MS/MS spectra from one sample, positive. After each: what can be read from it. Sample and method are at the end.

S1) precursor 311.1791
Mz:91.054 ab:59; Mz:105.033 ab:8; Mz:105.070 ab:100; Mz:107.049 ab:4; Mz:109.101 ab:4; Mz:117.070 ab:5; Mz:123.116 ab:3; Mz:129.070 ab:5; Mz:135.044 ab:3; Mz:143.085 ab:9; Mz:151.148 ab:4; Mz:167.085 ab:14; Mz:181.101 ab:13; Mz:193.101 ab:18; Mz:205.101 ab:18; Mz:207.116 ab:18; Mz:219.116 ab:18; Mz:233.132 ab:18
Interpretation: Tentative formulas, best first: C24H23+, score 0.68; C16H27N2O2S+, score 0.31. Under C24H23+: fragments: 233.132 C18H17+, 219.116 C17H15+, 207.116 C16H15+, 205.101 C16H13+, 193.101 C15H13+, 181.101 C14H13+, 167.085 C13H11+, 143.085 C11H11+, 129.070 C10H9+, 117.070 C9H9+, 105.070 C8H9+, 91.054 C7H7+. Mass differences fit C6H6 to 233.132. Eluted at 19.8 min.

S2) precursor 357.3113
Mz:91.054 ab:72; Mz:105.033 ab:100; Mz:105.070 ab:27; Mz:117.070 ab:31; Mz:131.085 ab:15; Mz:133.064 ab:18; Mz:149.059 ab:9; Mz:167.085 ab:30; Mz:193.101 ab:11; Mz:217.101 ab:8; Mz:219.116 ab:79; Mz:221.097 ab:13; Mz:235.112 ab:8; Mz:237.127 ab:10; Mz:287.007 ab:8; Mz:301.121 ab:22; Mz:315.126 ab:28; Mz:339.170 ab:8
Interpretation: Small ions: 131.085 C10H11+, 117.070 C9H9+, 105.070 C8H9+, 91.054 C7H7+. Eluted at 17.9 min.

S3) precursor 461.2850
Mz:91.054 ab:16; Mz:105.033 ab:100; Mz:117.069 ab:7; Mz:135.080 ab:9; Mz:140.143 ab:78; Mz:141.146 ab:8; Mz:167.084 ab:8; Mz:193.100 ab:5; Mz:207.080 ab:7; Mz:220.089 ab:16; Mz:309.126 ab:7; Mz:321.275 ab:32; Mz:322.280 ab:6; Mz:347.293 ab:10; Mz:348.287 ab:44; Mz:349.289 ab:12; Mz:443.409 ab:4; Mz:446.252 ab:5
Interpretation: Small ions: 140.143 C9H18N+, 117.069 C9H9+, 91.054 C7H7+. Eluted at 18.3 min.

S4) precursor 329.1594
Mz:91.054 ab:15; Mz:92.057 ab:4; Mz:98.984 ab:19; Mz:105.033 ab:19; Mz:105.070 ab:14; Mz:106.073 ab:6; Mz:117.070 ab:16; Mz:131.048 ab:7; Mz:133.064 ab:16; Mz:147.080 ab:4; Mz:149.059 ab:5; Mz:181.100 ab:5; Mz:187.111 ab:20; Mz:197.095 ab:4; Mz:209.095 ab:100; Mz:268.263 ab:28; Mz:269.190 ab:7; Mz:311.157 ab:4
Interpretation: Ion formula probably C16H25O7+. This spectrum alone may not be enough to confirm it. Estimated probability 0.65. Eluted at 18.4 min.
Annotated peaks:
m/z 91.054 C7H7+
m/z 105.033 C7H5O+
m/z 105.070 C8H9+
m/z 117.070 C9H9+
m/z 131.048 C9H7O+ loss of C7H18O6
m/z 133.064 C9H9O+ loss of C7H16O6
m/z 149.059 C9H9O2+ loss of C7H16O5
m/z 181.100 C14H13+ loss of C2H12O7
m/z 187.111 C13H15O+ loss of C3H10O6
m/z 209.095 C15H13O+ loss of CH12O6

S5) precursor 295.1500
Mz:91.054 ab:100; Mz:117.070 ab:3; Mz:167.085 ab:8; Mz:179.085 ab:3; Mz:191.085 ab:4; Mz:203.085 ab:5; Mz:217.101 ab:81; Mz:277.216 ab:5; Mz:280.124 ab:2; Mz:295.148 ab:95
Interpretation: Ion formula probably C23H19+. Estimated probability 0.69. Eluted at 17.9 min.
Annotated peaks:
m/z 91.054 C7H7+
m/z 167.085 C13H11+ loss of C10H8
m/z 203.085 C16H11+ loss of C7H8
m/z 217.101 C17H13+ loss of C6H6
m/z 295.148 C23H19+ (precursor)

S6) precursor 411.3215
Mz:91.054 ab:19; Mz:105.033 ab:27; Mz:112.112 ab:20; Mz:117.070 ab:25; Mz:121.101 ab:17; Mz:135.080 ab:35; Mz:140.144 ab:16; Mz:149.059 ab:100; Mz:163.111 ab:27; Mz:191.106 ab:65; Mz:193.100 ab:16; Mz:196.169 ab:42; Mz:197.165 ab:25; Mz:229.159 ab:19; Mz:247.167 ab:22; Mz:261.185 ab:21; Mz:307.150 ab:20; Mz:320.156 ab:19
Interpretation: Small ions: 140.144 C9H18N+, 121.101 C9H13+, 117.070 C9H9+, 112.112 C7H14N+, 91.054 C7H7+. Eluted at 19.6 min.

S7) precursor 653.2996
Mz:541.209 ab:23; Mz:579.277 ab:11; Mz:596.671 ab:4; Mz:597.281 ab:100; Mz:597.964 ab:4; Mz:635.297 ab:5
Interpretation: Tentative formulas, best first: C40H42N2NaO5+, score 0.36. Eluted at 17.7 min.

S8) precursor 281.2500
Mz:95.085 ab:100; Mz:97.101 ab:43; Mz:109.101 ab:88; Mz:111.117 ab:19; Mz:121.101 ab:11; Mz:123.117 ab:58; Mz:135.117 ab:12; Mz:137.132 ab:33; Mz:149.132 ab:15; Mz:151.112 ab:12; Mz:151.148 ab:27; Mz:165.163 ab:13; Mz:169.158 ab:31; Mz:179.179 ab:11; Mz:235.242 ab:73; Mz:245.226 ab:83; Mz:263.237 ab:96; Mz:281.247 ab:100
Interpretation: Unassigned. Eluted at 18.3 min.

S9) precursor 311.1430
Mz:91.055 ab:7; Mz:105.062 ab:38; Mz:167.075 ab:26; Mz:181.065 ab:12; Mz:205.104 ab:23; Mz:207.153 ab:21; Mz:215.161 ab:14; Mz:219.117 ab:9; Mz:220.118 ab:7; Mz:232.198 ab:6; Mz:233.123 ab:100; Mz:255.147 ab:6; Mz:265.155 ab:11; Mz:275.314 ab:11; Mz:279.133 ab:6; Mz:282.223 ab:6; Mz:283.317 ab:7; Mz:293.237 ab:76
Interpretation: Composition C23H19O+; not identified further. A better scan would help confirm this. Some main peaks are unassigned, so the spectrum may be mixed. Eluted at 17.6 min.

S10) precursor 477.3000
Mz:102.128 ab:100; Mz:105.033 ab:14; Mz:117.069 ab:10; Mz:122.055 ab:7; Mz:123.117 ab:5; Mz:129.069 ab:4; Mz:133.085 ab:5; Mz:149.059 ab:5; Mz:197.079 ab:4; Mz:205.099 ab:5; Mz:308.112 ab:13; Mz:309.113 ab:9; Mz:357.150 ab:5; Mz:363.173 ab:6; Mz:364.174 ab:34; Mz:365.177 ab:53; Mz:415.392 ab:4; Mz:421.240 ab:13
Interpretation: Small ions: 123.117 C9H15+, 117.069 C9H9+, 102.128 C6H16N+. Eluted at 19.8 min.

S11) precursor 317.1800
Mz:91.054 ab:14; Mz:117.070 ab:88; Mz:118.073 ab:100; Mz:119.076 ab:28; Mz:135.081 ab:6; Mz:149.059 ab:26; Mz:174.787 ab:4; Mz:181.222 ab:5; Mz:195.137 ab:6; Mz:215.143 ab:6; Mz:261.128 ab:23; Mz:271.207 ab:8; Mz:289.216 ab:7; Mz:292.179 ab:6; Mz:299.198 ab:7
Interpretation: Ion formula probably C13H25N4O5+. This spectrum alone may not be enough to confirm it. Estimated probability 0.58. Eluted at 19.2 min.
Annotated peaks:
m/z 91.054 C7H7+
m/z 117.070 C9H9+
m/z 135.081 C9H11O+ loss of C4H14N4O4
m/z 149.059 C9H9O2+ loss of C4H16N4O3
Possible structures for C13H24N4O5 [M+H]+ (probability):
Gly-Gln-Ile, CCC(C)C(NC(=O)C(CCC(N)=O)NC(=O)CN)C(=O)O: 17%
Gly-Gln-Leu, CC(C)CC(NC(=O)C(CCC(N)=O)NC(=O)CN)C(=O)O: 3%
something else: 80%

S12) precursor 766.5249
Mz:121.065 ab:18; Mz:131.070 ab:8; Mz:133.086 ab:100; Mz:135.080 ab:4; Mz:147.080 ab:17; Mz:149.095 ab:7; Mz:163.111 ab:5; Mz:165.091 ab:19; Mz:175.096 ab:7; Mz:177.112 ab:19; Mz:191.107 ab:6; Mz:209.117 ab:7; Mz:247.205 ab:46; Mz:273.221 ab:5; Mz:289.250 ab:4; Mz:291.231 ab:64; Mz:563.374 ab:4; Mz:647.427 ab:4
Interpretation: [M+NH4]+ of C39H72O13; a weak lead is CCCCCCCCCc1ccc(OCCOCCOCCOCCOCCOCCOCCOCCOCCOCCOCCOCCO)cc1 or something close to it. Estimated probability 0.53. Eluted at 17.6 min.
Annotated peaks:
m/z 121.065 C8H9O+
m/z 131.070 C6H11O3+
m/z 133.086 C6H13O3+
m/z 135.080 C9H11O+
m/z 147.080 C10H11O+
m/z 149.095 C10H13O+
m/z 163.111 C11H15O+
m/z 165.091 C10H13O2+
m/z 175.096 C8H15O4+
m/z 177.112 C8H17O4+
m/z 191.107 C12H15O2+
m/z 209.117 C12H17O3+
m/z 247.205 C17H27O+
m/z 273.221 C19H29O+
m/z 291.231 C19H31O2+
Possible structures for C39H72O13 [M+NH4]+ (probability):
CCCCCCCCCc1ccc(OCCOCCOCCOCCOCCOCCOCCOCCOCCOCCOCCOCCO)cc1: 20%
CCC(C)CCC(CC)c1ccc(OCCOCCOCCOCCOCCOCCOCCOCCOCCOCCOCCOCCO)cc1: 4%
CCCCCCC(C)(C)c1ccc(OCCOCCOCCOCCOCCOCCOCCOCCOCCOCCOCCOCCO)cc1: 3%
something else: 73%

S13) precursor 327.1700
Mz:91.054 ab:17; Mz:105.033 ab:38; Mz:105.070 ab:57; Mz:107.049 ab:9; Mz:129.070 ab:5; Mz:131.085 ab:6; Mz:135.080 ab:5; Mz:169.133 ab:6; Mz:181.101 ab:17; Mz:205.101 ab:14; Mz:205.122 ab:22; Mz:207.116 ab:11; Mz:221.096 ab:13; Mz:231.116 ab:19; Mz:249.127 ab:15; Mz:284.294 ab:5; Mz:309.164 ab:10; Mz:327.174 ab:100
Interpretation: Tentative formulas, best first: C19H23N2O3+, score 0.59. Top candidate: [M+H]+ of C19H22N2O3. Under C19H23N2O3+: assigned ions: 249.127 C18H17O+, 231.116 C18H15+, 221.096 C16H13O+, 207.116 C16H15+, 205.122 C13H17O2+, 205.101 C16H13+, 181.101 C14H13+, 169.133 C9H17N2O+, 135.080 C9H11O+, 131.085 C10H11+, 129.070 C10H9+, 107.049 C7H7O+, 105.070 C8H9+, 105.033 C7H5O+, 91.054 C7H7+. Eluted at 18.3 min.

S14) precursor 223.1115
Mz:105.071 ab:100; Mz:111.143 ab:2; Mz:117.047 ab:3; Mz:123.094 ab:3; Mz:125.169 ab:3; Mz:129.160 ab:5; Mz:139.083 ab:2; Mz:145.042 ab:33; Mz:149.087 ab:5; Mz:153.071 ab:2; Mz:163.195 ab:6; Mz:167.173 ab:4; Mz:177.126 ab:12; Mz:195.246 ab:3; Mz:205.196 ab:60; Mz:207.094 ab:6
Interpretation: Composition C16H15O+; not identified further. A better scan would help confirm this. Some main peaks are unassigned, so the spectrum may be mixed. Eluted at 17.3 min.

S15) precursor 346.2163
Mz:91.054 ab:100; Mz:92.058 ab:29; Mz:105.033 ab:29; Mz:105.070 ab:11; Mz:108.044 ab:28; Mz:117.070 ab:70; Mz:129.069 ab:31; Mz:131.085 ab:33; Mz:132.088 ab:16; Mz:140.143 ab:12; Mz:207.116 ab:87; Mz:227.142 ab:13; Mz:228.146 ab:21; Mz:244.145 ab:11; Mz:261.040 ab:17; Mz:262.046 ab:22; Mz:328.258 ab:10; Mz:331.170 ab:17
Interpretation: Ion formula probably C24H28NO+. Estimated probability 0.60. Eluted at 18.0 min.
Annotated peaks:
m/z 91.054 C7H7+
m/z 105.033 C7H5O+
m/z 105.070 C8H9+
m/z 108.044 C6H6NO+
m/z 117.070 C9H9+
m/z 129.069 C10H9+
m/z 131.085 C10H11+
m/z 140.143 C9H18N+
m/z 207.116 C16H15+ loss of C8H13NO
m/z 227.142 C16H19O+ loss of C8H9N

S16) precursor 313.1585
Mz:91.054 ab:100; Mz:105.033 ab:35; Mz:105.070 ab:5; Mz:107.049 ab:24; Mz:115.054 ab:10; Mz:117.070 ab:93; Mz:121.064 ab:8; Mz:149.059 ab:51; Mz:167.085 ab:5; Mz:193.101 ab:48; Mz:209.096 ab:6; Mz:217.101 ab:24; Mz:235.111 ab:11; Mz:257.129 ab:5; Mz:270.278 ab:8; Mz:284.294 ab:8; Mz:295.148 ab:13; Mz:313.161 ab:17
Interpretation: Ion formula probably C23H21O+. This ion alone may not settle the call. Estimated probability 0.57. Eluted at 18.0 min.
Annotated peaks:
m/z 91.054 C7H7+
m/z 105.033 C7H5O+
m/z 105.070 C8H9+
m/z 107.049 C7H7O+
m/z 115.054 C9H7+ loss of C14H14O
m/z 117.070 C9H9+ loss of C14H12O
m/z 121.064 C8H9O+ loss of C15H12
m/z 167.085 C13H11+ loss of C10H10O
m/z 193.101 C15H13+ loss of C8H8O
m/z 209.096 C15H13O+ loss of C8H8
m/z 217.101 C17H13+ loss of C6H8O
m/z 235.111 C17H15O+ loss of C6H6
m/z 295.148 C23H19+ loss of H2O
m/z 313.161 C23H21O+ (precursor)

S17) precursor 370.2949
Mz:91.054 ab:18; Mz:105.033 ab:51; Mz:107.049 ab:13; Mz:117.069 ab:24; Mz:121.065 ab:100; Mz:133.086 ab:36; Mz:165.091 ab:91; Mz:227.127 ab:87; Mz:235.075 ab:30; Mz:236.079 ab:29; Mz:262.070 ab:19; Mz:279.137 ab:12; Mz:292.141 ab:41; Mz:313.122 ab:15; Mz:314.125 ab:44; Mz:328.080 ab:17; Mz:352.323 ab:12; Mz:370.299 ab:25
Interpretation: Ion C21H40NO4+, likely [M+NH4]+ of C21H36O4; structure open. Estimated probability 0.84. Eluted at 19.4 min.
Annotated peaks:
m/z 91.054 C7H7+
m/z 105.033 C7H5O+
m/z 107.049 C7H7O+
m/z 117.069 C9H9+
m/z 121.065 C8H9O+
m/z 165.091 C10H13O2+
m/z 227.127 C12H19O4+ loss of C9H21N
m/z 370.299 C21H40NO4+ (precursor)

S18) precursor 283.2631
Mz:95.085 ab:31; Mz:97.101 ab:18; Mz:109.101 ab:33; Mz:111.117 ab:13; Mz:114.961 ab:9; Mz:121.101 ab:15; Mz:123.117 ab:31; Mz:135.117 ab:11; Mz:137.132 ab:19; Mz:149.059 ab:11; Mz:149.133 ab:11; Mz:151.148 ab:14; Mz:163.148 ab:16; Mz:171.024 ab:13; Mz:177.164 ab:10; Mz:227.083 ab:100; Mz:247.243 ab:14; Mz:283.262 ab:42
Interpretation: Ion C18H35O2+, likely [M+H]+ of C18H34O2; structure open. Estimated probability 0.75. Eluted at 17.8 min.
Annotated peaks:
m/z 95.085 C7H11+ loss of C11H24O2
m/z 97.101 C7H13+ loss of C11H22O2
m/z 109.101 C8H13+ loss of C10H22O2
m/z 111.117 C8H15+ loss of C10H20O2
m/z 121.101 C9H13+ loss of C9H22O2
m/z 123.117 C9H15+ loss of C9H20O2
m/z 135.117 C10H15+ loss of C8H20O2
m/z 137.132 C10H17+ loss of C8H18O2
m/z 149.133 C11H17+ loss of C7H18O2
m/z 151.148 C11H19+ loss of C7H16O2
m/z 247.243 C18H31+ loss of 2 H2O
m/z 283.262 C18H35O2+ (precursor)

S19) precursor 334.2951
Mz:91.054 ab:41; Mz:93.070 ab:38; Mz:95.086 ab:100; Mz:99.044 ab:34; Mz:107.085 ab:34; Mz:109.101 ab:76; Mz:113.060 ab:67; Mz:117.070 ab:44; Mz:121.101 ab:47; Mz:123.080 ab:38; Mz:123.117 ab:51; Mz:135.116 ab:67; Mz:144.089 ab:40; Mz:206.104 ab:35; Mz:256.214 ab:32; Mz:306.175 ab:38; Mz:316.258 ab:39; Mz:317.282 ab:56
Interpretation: Ion formula probably C18H40NO4+. A better scan would help confirm this. Estimated probability 0.81. Eluted at 20.2 min.
Annotated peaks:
m/z 91.054 C7H7+
m/z 93.070 C7H9+
m/z 95.086 C7H11+
m/z 99.044 C5H7O2+
m/z 107.085 C8H11+
m/z 109.101 C8H13+
m/z 113.060 C6H9O2+
m/z 117.070 C9H9+
m/z 121.101 C9H13+
m/z 123.080 C8H11O+
m/z 123.117 C9H15+
m/z 135.116 C10H15+ loss of C8H25NO4

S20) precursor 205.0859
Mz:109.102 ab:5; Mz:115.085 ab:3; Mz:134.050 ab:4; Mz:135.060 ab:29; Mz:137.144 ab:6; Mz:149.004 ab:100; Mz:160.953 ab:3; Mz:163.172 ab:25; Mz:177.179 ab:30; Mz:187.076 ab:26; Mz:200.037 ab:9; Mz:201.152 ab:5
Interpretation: Ion formula probably C12H13O3+. A better scan would help confirm this. Some main peaks are unassigned, so the spectrum may be mixed. Eluted at 17.9 min.

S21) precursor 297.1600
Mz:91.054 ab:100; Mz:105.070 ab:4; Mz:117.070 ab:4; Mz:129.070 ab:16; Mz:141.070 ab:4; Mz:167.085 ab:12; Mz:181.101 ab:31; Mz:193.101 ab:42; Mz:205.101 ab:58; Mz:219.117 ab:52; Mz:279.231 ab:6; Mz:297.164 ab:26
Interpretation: Small ions: 129.070 C10H9+, 91.054 C7H7+. Eluted at 17.7 min.

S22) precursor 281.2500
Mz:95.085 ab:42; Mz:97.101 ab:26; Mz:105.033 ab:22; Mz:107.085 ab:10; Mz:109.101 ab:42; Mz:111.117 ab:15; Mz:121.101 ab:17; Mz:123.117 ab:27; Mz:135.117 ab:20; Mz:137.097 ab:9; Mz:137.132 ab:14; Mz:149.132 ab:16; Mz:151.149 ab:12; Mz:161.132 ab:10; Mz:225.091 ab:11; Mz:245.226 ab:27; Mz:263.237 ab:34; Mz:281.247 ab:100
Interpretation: Small ions: 151.149 C11H19+. Eluted at 19.7 min.

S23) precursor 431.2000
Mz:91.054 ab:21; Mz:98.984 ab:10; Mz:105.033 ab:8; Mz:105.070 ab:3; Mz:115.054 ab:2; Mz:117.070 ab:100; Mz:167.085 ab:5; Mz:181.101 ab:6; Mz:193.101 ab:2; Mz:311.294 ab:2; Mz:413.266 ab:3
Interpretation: Tentative formulas, best first: C31H27O2+, score 0.65. Under C31H27O2+: assigned ions: 181.101 C14H13+, 167.085 C13H11+, 117.070 C9H9+, 105.033 C7H5O+, 91.054 C7H7+. Eluted at 20.1 min.

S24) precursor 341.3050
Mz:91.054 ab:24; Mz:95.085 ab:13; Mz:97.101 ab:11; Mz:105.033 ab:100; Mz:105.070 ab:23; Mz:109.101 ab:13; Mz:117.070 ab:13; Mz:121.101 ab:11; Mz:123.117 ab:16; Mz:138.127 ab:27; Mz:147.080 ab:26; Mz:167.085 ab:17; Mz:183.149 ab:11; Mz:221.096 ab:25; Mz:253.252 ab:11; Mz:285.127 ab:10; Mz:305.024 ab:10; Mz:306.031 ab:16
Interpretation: Ion C21H41O3+, likely [M+H]+ of C21H40O3; structure open. Eluted at 17.6 min.

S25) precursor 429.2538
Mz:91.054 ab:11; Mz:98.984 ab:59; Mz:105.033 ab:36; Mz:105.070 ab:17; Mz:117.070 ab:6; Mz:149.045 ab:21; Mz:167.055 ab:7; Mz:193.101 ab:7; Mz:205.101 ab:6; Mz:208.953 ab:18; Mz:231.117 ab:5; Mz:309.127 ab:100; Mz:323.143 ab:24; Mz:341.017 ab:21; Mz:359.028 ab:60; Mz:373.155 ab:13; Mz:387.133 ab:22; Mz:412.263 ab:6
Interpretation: Probably not a sample metabolite as such: magnesium adduct ion, MgC15H39N3O9+. Estimated probability 0.89. Eluted at 20.0 min.

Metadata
Organism: Homo sapiens
Instrument: LTQ Orbitrap Velos
Preparation in this study: MPLEx chloroform/methanol extraction of cells; lipid (organic) phase dried and analysed by reversed-phase LC-MS/MS on LTQ Orbitrap Velos, positive mode, HSS T3 column.
Study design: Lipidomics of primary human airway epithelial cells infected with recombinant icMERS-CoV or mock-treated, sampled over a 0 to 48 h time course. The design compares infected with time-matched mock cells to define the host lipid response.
This injection: treatment: mock infection; material: primary human airway epithelial cells; time: 48 h; extract: MPLEx chloroform/methanol, lipid phase; method: lipidomics, positive mode, LC-MS/MS, LTQ Orbitrap Velos
Dataset: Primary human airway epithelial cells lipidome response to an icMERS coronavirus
